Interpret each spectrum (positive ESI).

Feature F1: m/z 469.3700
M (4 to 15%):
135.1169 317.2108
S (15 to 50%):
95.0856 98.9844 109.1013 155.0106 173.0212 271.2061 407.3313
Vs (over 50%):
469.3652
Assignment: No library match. No confident formula. Low-mass fragments fit 135.1169 C10H15+, 109.1013 C8H13+, 95.0856 C7H11+. Retention 5.7 min.

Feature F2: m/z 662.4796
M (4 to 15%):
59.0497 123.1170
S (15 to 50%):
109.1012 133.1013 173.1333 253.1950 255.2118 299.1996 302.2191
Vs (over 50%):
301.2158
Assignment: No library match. No confident formula. Low-mass fragments fit 173.1333 C13H17+, 133.1013 C10H13+, 123.1170 C9H15+, 109.1012 C8H13+, 59.0497 C3H7O+. Retention 5.8 min.

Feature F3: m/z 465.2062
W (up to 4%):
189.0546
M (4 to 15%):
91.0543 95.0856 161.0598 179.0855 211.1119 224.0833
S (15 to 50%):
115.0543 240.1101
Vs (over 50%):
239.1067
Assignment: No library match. Formula candidates: C31H29O4+ 0.50; C19H33N2O11+ 0.14. Low-mass fragments fit 115.0543 C9H7+. Retention 5.3 min.

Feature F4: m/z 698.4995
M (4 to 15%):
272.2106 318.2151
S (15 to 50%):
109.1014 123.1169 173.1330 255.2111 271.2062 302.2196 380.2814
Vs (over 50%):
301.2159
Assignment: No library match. No confident formula. Low-mass fragments fit 173.1330 C13H17+, 123.1169 C9H15+, 109.1014 C8H13+. Retention 5.8 min.

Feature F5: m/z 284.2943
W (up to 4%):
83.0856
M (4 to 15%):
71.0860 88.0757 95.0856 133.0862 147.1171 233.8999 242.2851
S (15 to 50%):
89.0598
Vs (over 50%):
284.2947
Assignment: Likely formula C18H37NO ([M+H]+, ion C18H38NO+). Retention 5.8 min.

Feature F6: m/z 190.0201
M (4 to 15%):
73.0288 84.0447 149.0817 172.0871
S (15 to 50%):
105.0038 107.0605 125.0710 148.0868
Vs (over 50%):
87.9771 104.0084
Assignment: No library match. No confident formula. Retention 6.9 min.

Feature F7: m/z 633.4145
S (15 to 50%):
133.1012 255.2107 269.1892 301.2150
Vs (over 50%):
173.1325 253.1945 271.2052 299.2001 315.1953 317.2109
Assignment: Best ion formula, uncertain: C40H57O6+. Retention 5.5 min.
Assigned peaks: 317.2109: C20H29O3+; 315.1953: C20H27O3+; 301.2150: C20H29O2+; 299.2001: C20H27O2+; 271.2052: C19H27O+; 269.1892: C19H25O+; 255.2107: C19H27+; 253.1945: C19H25+; 173.1325: C13H17+; 133.1012: C10H13+

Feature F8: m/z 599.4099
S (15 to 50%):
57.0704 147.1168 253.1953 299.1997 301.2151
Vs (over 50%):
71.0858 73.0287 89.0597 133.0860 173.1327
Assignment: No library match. No confident formula. Low-mass fragments fit 173.1327 C13H17+, 147.1168 C11H15+, 89.0597 C4H9O2+, 73.0287 C3H5O2+, 71.0858 C5H11+, 57.0704 C4H9+. Retention 5.6 min.

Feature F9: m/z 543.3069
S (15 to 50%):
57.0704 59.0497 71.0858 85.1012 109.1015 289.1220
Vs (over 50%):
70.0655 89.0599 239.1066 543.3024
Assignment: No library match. Formula candidates: C30H43N2O7+ 0.53. The first would be C30H42N2O7 as [M+H]+. Under C30H43N2O7+: fragment formulas: 289.1220 C20H17O2+, 239.1066 C16H15O2+, 109.1015 C8H13+, 85.1012 C6H13+, 71.0858 C5H11+, 70.0655 C4H8N+, 59.0497 C3H7O+, 57.0704 C4H9+. Retention 5.5 min.

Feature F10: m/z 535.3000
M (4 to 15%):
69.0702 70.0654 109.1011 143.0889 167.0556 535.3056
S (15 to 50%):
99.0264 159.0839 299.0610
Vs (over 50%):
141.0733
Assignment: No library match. No confident formula. Low-mass fragments fit 109.1011 C8H13+, 70.0654 C4H8N+, 69.0702 C5H9+. Retention 5.7 min.

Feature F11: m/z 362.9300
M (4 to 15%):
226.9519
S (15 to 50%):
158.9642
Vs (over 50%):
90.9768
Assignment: Probably not a sample metabolite as such: salt cluster ion, C2H9O10SNa6+. Retention 6.9 min.

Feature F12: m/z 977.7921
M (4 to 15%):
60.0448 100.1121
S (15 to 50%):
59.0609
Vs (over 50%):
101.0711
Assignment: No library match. No confident formula. Low-mass fragments fit 101.0711 C4H9N2O+, 100.1121 C6H14N+, 60.0448 C2H6NO+, 59.0609 C2H7N2+. Retention 7.2 min.

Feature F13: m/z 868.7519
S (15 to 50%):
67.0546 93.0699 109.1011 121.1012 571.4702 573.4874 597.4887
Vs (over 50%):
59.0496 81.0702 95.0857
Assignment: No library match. No confident formula. Low-mass fragments fit 121.1012 C9H13+, 109.1011 C8H13+, 95.0857 C7H11+, 93.0699 C7H9+, 81.0702 C6H9+, 67.0546 C5H7+, 59.0496 C3H7O+. Retention 6.8 min.

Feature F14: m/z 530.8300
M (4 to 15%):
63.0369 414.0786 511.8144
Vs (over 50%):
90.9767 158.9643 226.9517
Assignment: Likely inorganic or metal-containing ion. Retention 6.9 min.

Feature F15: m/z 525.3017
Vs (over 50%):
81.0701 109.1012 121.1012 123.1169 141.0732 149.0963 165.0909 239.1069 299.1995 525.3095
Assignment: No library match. No confident formula. Low-mass fragments fit 123.1169 C9H15+, 121.1012 C9H13+, 109.1012 C8H13+, 81.0701 C6H9+. Retention 5.3 min.

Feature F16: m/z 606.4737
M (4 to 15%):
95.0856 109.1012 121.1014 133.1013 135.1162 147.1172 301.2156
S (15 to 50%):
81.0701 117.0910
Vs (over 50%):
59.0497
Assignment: Best ion formula, uncertain: C36H64NO6+. Retention 5.7 min.
Assigned peaks: 301.2156: C20H29O2+; 147.1172: C11H15+; 135.1162: C10H15+; 133.1013: C10H13+; 121.1014: C9H13+; 117.0910: C6H13O2+; 109.1012: C8H13+; 95.0856: C7H11+; 81.0701: C6H9+; 59.0497: C3H7O+

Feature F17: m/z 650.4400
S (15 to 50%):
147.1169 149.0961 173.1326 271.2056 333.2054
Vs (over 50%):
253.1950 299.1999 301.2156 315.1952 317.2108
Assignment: Best ion formula, uncertain: C40H60NO6+. Retention 5.6 min.
Assigned peaks: 333.2054: C20H29O4+; 317.2108: C20H29O3+; 315.1952: C20H27O3+; 301.2156: C20H29O2+; 299.1999: C20H27O2+; 271.2056: C19H27O+; 253.1950: C19H25+; 173.1326: C13H17+; 149.0961: C10H13O+; 147.1169: C11H15+

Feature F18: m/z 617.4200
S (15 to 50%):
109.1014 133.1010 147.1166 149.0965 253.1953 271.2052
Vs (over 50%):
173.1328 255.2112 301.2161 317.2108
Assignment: Best ion formula, uncertain: C40H57O5+. This ion alone may not settle the call. Retention 5.8 min.
Assigned peaks: 317.2108: C20H29O3+; 301.2161: C20H29O2+; 271.2052: C19H27O+; 255.2112: C19H27+; 253.1953: C19H25+; 173.1328: C13H17+; 149.0965: C10H13O+; 147.1166: C11H15+; 133.1010: C10H13+; 109.1014: C8H13+

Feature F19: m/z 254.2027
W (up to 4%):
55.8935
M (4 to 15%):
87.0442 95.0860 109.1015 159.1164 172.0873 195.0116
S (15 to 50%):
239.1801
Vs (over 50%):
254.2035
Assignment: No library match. No confident formula. Retention 6.0 min.

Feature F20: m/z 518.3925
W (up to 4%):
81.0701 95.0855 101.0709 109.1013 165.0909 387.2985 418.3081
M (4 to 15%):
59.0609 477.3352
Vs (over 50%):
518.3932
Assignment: Best ion formula, uncertain: C28H53N3NaO4+. This ion alone may not settle the call. Retention 5.6 min.
Assigned peaks: 518.3932: C28H53N3NaO4+ precursor; 387.2985: C22H40N2NaO2+; 165.0909: C10H13O2+; 109.1013: C8H13+; 101.0709: C4H9N2O+; 95.0855: C7H11+; 81.0701: C6H9+; 59.0609: C2H7N2+

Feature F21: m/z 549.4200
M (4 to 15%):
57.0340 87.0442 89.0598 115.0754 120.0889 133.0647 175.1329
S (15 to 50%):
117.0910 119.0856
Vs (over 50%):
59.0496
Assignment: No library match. Formula candidates: C30H61O6S+ 0.11. Low-mass fragments fit 119.0856 C9H11+, 89.0598 C4H9O2+, 87.0442 C4H7O2+, 59.0496 C3H7O+, 57.0340 C3H5O+. Retention 5.6 min.

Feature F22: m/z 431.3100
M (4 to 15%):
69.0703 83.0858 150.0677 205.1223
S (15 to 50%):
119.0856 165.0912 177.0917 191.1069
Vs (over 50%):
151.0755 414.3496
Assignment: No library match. No confident formula. Low-mass fragments fit 119.0856 C9H11+, 83.0858 C6H11+, 69.0703 C5H9+. Retention 6.1 min.

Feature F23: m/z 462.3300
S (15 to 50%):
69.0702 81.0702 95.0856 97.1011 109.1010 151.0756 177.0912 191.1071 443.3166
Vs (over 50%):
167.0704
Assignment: Best ion formula, uncertain: C28H45O5+. What was isolated is the M+1 isotope of that ion. Retention 6.0 min.

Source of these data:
Source: Rattus norvegicus
Mass spectrometer: Q Exactive
Run details: material: feces
Dataset: ONR RatStudy
